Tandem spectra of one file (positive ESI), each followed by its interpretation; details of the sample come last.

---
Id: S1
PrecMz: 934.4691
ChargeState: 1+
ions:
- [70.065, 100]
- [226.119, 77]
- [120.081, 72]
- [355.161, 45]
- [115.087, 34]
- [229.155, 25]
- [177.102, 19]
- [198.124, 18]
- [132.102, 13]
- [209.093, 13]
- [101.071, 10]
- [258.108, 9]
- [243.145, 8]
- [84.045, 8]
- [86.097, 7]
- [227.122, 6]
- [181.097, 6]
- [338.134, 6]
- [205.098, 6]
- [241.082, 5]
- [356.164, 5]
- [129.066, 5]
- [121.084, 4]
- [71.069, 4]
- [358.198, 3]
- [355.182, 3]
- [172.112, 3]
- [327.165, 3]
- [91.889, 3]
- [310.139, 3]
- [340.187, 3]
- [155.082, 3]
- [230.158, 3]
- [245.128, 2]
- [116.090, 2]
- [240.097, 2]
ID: Small ions: 132.102 C6H14NO2+, 120.081 C8H10N+, 115.087 C5H11N2O+, 101.071 C4H9N2O+, 86.097 C5H12N+, 84.045 C4H6NO+, 70.065 C4H8N+. tR 193 s.

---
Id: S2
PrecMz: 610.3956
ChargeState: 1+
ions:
- [592.385, 100, "C33H54NO8+ (loss of H2O)"]
- [430.332, 67, "C27H44NO3+ (loss of C6H12O6)"]
- [593.390, 34]
- [70.065, 29, "C4H8N+"]
- [128.071, 27, "C6H10NO2+"]
- [431.336, 22]
- [85.029, 15, "C4H5O2+"]
- [100.076, 15, "C5H10NO+"]
- [91.890, 12]
- [84.081, 12, "C5H10N+"]
- [127.039, 11, "C6H7O3+"]
- [161.133, 11, "C12H17+"]
- [89.060, 10]
- [87.044, 9, "C4H7O2+"]
- [180.103, 8, "C10H14NO2+"]
- [86.097, 8, "C5H12N+"]
- [255.210, 7, "C19H27+"]
- [69.034, 7, "C4H5O+"]
- [263.139, 7]
- [112.076, 6, "C6H10NO+"]
- [120.081, 6, "C8H10N+"]
- [133.086, 6]
- [273.222, 6, "C19H29O+"]
- [159.092, 6]
- [478.890, 6]
- [73.029, 6, "C3H5O2+"]
- [116.071, 5, "C5H10NO2+"]
- [147.117, 5, "C11H15+"]
- [91.888, 5]
- [521.891, 5]
- [221.128, 5]
- [238.180, 5, "C14H24NO2+"]
- [432.339, 4]
- [433.417, 4]
- [83.049, 4, "C5H7O+"]
- [383.294, 4, "C26H39O2+"]
ID: Likely formula C33H55NO9 ([M+H]+, ion C33H56NO9+). Class: Steroids and steroid derivatives. tR 189 s.
Ranked candidates for C33H55NO9 [M+H]+: CC1C2C(CC3C4CCC5CC(O)CCC5(C)C4CCC32C)OC12NCC(CO)CC2OC1OC(CO)C(O)C(O)C1O (in silico), p=7%; CC(=C1NCC(COC2OC(CO)C(O)C(O)C2O)CC1O)C1C(O)CC2C3CCC4CC(O)CCC4(C)C3CCC21C, p=5%; CC1C2NCC(CO)CC2(O)OC2CC3C4CCC5CC(OC6OC(CO)C(O)C(O)C6O)CCC5(C)C4CCC3(C)C21 (in silico), p=5%; not listed, p=83%

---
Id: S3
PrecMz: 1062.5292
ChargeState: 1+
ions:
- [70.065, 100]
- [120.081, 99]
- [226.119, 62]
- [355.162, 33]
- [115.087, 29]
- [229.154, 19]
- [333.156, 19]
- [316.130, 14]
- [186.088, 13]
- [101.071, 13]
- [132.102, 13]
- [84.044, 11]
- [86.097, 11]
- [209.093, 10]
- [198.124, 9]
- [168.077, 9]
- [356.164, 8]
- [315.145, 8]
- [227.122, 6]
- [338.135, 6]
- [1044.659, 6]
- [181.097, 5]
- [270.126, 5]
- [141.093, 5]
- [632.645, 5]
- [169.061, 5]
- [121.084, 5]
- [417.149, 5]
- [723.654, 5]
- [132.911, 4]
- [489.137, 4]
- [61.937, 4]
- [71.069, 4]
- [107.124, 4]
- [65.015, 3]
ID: Small ions: 168.077 C7H10N3O2+, 132.102 C6H14NO2+, 120.081 C8H10N+, 115.087 C5H11N2O+, 101.071 C4H9N2O+, 86.097 C5H12N+, 84.044 C4H6NO+, 70.065 C4H8N+. tR 193 s.

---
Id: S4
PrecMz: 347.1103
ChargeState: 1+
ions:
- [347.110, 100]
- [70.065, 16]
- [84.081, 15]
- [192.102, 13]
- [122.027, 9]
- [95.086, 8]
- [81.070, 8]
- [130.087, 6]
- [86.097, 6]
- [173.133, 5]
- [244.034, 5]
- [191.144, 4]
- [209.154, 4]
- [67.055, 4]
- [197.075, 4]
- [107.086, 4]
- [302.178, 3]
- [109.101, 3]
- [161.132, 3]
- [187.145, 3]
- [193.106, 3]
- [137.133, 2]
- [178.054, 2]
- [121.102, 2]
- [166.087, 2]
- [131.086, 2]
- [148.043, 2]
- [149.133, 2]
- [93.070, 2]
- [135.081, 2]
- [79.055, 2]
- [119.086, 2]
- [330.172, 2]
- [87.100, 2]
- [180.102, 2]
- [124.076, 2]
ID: Candidate ion formulas, none certain: C14H23N2O4S2+ (93% of fragment height). Small ions: 166.087 C9H12NO2+, 161.132 C12H17+, 149.133 C11H17+, 137.133 C10H17+, 135.081 C9H11O+, 131.086 C10H11+, 130.087 C6H12NO2+, 124.076 C7H10NO+, 121.102 C9H13+, 119.086 C9H11+, 109.101 C8H13+, 107.086 C8H11+, 95.086 C7H11+, 93.070 C7H9+, 86.097 C5H12N+, 84.081 C5H10N+, 81.070 C6H9+, 79.055 C6H7+, 70.065 C4H8N+, 67.055 C5H7+. tR 183 s.

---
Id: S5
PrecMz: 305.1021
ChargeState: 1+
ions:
- [203.034, 100, "C11H7O4+ (*Oc1c2ccoc2cc2oc(=O)ccc12)"]
- [305.102, 49, "C16H17O6+ (precursor)"]
- [204.038, 12]
- [181.106, 6]
- [59.050, 5, "C3H7O+"]
- [180.102, 4]
- [85.065, 2]
- [57.070, 2]
ID: Likely Oxypeucedanin, CC(C)(O)C(O)COc1c2ccoc2cc2oc(=O)ccc12 (C16H16O6, [M+H]+). Class: Coumarins and derivatives. tR 205 s.
Ranked candidates for C16H16O6 [M+H]+: Oxypeucedanin, CC(C)(O)C(O)COc1c2ccoc2cc2oc(=O)ccc12, p=78%; not listed, p=22%

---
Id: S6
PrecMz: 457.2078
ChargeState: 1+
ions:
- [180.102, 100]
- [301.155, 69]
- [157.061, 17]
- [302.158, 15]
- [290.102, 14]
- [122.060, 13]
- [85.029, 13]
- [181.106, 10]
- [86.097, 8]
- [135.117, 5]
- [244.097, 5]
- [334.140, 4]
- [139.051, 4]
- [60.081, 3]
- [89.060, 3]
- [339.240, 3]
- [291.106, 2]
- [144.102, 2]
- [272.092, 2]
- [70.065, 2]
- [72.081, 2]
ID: Small ions: 157.061 C6H9N2O3+, 135.117 C10H15+, 122.060 C7H8NO+, 86.097 C5H12N+, 85.029 C4H5O2+. tR 183 s.

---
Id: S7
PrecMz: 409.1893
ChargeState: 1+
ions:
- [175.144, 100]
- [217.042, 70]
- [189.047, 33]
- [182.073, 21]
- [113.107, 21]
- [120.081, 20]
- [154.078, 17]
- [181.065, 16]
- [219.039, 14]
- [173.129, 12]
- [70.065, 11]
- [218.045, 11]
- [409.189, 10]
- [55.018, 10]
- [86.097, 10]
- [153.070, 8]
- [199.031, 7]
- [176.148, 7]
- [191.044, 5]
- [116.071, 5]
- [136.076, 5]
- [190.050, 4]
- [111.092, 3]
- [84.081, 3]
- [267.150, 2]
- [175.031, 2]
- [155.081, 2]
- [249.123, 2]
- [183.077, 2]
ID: Candidate ion formulas, none certain: C21H30ClN2O4+ (89% of fragment height). Small ions: 173.129 C8H17N2O2+, 120.081 C8H10N+, 116.071 C5H10NO2+, 113.107 C6H13N2+, 86.097 C5H12N+, 70.065 C4H8N+, 55.018 C3H3O+. tR 169 s.

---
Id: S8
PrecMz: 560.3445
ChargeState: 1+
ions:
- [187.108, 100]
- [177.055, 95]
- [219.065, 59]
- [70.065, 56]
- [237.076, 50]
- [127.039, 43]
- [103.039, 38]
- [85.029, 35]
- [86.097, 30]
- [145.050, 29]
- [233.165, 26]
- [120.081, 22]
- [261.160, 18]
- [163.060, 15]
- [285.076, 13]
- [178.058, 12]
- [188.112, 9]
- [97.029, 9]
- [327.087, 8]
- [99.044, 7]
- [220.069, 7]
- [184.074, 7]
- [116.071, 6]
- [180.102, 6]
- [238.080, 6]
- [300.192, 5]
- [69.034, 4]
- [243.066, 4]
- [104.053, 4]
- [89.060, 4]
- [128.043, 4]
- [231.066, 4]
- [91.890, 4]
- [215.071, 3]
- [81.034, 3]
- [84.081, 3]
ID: Small ions: 163.060 C6H11O5+, 145.050 C6H9O4+, 127.039 C6H7O3+, 120.081 C8H10N+, 116.071 C5H10NO2+, 103.039 C4H7O3+, 99.044 C5H7O2+, 97.029 C5H5O2+, 86.097 C5H12N+, 85.029 C4H5O2+, 70.065 C4H8N+. tR 186 s.

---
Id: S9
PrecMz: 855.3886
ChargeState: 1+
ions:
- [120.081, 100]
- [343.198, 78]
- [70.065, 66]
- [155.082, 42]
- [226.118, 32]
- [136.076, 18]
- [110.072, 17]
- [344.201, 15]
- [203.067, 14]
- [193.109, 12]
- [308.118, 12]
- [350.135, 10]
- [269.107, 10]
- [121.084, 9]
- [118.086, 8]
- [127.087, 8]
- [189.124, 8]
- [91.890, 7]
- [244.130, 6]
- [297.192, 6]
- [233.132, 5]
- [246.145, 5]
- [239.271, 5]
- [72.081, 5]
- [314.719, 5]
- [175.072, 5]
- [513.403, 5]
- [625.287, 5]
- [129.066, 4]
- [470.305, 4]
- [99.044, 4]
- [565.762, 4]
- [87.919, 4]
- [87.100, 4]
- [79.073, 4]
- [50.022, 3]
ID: Small ions: 155.082 C7H11N2O2+, 136.076 C8H10NO+, 127.087 C6H11N2O+, 120.081 C8H10N+, 118.086 C5H12NO2+, 110.072 C5H8N3+, 70.065 C4H8N+. tR 169 s.

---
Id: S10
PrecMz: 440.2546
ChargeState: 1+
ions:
- [180.102, 100, "C10H14NO2+"]
- [303.171, 34, "C17H23N2O3+ (loss of C8H11NO)"]
- [124.076, 13, "C7H10NO+"]
- [181.106, 11]
- [304.174, 7]
- [70.065, 4]
- [177.055, 3]
- [86.097, 2]
- [217.042, 2]
ID: Ion formula probably C25H34N3O4+. tR 192 s.

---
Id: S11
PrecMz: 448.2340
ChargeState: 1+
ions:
- [272.201, 100, "C18H26NO+ (loss of C6H8O6)"]
- [448.234, 24, "C24H34NO7+ (precursor)"]
- [86.097, 23, "C5H12N+"]
- [273.204, 19]
- [308.113, 12, "C15H18NO6+ (loss of C9H16O)"]
- [89.060, 12]
- [215.143, 11, "C15H19O+"]
- [213.128, 9, "C15H17O+"]
- [85.029, 9, "C4H5O2+"]
- [180.102, 6, "C10H14NO2+"]
- [120.081, 6, "C8H10N+"]
- [70.065, 6, "C4H8N+"]
- [133.086, 6]
- [247.052, 5]
- [166.086, 4, "C9H12NO2+"]
- [290.103, 3]
- [107.086, 3]
- [216.103, 3]
- [147.081, 3]
- [291.196, 3]
- [159.092, 3]
- [143.118, 3]
- [107.049, 3]
- [73.029, 3]
- [122.027, 3]
- [110.071, 3]
- [84.081, 2]
- [193.098, 2]
- [205.098, 2]
- [244.097, 2]
- [216.146, 2]
- [113.024, 2]
- [262.109, 2]
- [214.131, 2]
- [116.071, 2]
ID: Ion formula probably C24H34NO7+. tR 187 s.

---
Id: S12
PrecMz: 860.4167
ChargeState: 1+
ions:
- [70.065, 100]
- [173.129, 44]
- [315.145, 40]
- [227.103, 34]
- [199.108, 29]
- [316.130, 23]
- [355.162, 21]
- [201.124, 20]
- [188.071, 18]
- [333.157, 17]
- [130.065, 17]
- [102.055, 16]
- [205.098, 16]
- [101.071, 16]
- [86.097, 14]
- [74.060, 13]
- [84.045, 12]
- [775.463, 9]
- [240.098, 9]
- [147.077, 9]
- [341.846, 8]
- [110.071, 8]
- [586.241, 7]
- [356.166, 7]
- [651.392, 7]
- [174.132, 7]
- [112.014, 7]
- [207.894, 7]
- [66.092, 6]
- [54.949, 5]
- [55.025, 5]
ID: Small ions: 173.129 C8H17N2O2+, 147.077 C5H11N2O3+, 130.065 C9H8N+, 110.071 C5H8N3+, 102.055 C4H8NO2+, 101.071 C4H9N2O+, 86.097 C5H12N+, 84.045 C4H6NO+, 74.060 C3H8NO+, 70.065 C4H8N+. tR 172 s.

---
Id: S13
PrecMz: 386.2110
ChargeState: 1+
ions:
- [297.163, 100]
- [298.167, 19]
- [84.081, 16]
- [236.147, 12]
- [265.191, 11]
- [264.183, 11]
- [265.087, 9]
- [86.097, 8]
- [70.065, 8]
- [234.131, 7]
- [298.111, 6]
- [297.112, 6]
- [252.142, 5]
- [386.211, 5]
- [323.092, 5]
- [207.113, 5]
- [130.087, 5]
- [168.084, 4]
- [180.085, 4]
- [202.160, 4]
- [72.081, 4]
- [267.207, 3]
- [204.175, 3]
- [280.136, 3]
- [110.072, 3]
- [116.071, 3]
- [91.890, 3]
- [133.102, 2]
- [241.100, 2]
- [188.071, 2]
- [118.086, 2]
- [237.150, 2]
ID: Candidate ion formulas, none certain: C18H32N3O4S+ (81% of fragment height). Small ions: 86.097 C5H12N+, 84.081 C5H10N+, 70.065 C4H8N+. tR 173 s.

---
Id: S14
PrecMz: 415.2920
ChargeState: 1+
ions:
- [86.097, 100, "C5H12N+"]
- [143.118, 21, "C7H15N2O+"]
- [70.065, 20, "C4H8N+"]
- [245.186, 14, "C12H25N2O3+ (loss of C8H14N2O2)"]
- [170.060, 12, "C11H8NO+"]
- [229.155, 12, "C11H21N2O3+ (loss of C9H18N2O2)"]
- [171.113, 9, "C8H15N2O2+"]
- [159.092, 6, "C10H11N2+"]
- [180.102, 6, "C10H14NO2+"]
- [87.100, 6]
- [284.197, 4, "C14H26N3O3+ (loss of C6H13NO2)"]
- [159.117, 4, "C12H15+"]
- [69.070, 3]
- [163.039, 3]
- [130.065, 3]
- [120.081, 3]
- [293.149, 3]
- [116.071, 3]
- [72.081, 3]
- [183.149, 2]
- [239.176, 2]
- [301.155, 2]
ID: [M+H]+ of C20H38N4O5; a weak lead is CC(C)CC(NC(=O)C(CC(C)C)NC(=O)C(NC(=O)C(C)N)C(C)C)C(=O)O or something close to it. Class: Polypeptides. tR 177 s.

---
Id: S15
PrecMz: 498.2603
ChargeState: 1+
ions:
- [177.055, 100, "C10H9O3+"]
- [234.113, 52, "C13H16NO3+"]
- [70.065, 36, "C4H8N+"]
- [86.097, 31, "C5H12N+"]
- [322.213, 28, "C17H28N3O3+ (loss of C10H8O3)"]
- [498.259, 26, "C27H36N3O6+ (precursor)"]
- [215.139, 22, "C10H19N2O3+"]
- [145.029, 21, "C9H5O2+"]
- [229.155, 19, "C11H21N2O3+"]
- [72.081, 19, "C4H10N+"]
- [178.058, 12]
- [248.128, 11, "C14H18NO3+"]
- [235.116, 9]
- [120.081, 7, "C8H10N+"]
- [116.071, 7, "C5H10NO2+"]
- [84.081, 7, "C5H10N+"]
- [143.118, 7, "C7H15N2O+"]
- [89.060, 7]
- [481.234, 6, "C27H33N2O6+ (loss of NH3)"]
- [305.186, 6, "C17H25N2O3+ (loss of C10H11NO3)"]
- [171.113, 6, "C8H15N2O2+"]
- [270.181, 5, "C13H24N3O3+"]
- [110.072, 5, "C5H8N3+"]
- [323.216, 4]
- [133.086, 4]
- [482.235, 4]
- [146.166, 4]
- [146.032, 3]
- [136.076, 3]
- [130.087, 3]
- [305.204, 3]
- [112.112, 3]
- [166.086, 3]
- [155.118, 3]
- [304.203, 3]
- [159.091, 3]
ID: [M+H]+ of C27H35N3O6; a weak lead is COc1cc(C=CC(=O)NCCCCN(CCCN)C(=O)C=Cc2ccc(O)c(OC)c2)ccc1O or something close to it. tR 175 s.
Ranked candidates for C27H35N3O6 [M+H]+: Di-feruloyl-spermidine, COc1cc(C=CC(=O)NCCCCNCCCNC(=O)C=Cc2ccc(O)c(OC)c2)ccc1O, p=12%; COc1cc(C=CC(=O)NCCCN(CCCCN)C(=O)C=Cc2ccc(O)c(OC)c2)ccc1O, p=5%; COc1cc(C=CC(=O)NCCCCN(CCCN)C(=O)C=Cc2ccc(O)c(OC)c2)ccc1O, p=4%; not listed, p=79%

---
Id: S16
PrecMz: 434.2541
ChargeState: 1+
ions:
- [272.201, 100, "C18H26NO+ (loss of C6H10O5)"]
- [273.205, 19]
- [434.254, 13, "C24H36NO6+ (precursor)"]
- [85.029, 6, "C4H5O2+"]
- [215.143, 4]
ID: Ion formula probably C24H36NO6+. tR 185 s.

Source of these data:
Organism: Homo sapiens
Mass spectrometer: Q Exactive
Preparation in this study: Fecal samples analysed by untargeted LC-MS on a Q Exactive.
Material: feces
Clinical group: inflammatory bowel disease
Study: IBD Stool Samples Metabolomics
